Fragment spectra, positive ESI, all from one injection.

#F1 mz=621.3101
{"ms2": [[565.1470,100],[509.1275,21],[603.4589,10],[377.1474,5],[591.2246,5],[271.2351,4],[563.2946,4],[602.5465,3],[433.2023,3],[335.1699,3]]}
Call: Ion formula C33H51O7P2+; adduct and structure open. This scan alone may not settle the call. Some main peaks are unassigned, so the spectrum may be mixed. Elutes at 13.0 min.

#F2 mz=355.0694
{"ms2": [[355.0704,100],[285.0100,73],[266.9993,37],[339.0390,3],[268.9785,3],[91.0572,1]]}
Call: Likely siloxane background ion. Confidence 0.95. Elutes at 13.0 min.

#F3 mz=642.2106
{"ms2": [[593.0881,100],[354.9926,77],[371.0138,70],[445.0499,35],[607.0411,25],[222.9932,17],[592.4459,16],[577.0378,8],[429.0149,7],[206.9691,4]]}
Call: Likely siloxane background ion. This scan alone may not settle the call. Confidence 0.93. Elutes at 13.0 min.

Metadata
Source: Homo sapiens
MS platform: LTQ Velos ETD
Study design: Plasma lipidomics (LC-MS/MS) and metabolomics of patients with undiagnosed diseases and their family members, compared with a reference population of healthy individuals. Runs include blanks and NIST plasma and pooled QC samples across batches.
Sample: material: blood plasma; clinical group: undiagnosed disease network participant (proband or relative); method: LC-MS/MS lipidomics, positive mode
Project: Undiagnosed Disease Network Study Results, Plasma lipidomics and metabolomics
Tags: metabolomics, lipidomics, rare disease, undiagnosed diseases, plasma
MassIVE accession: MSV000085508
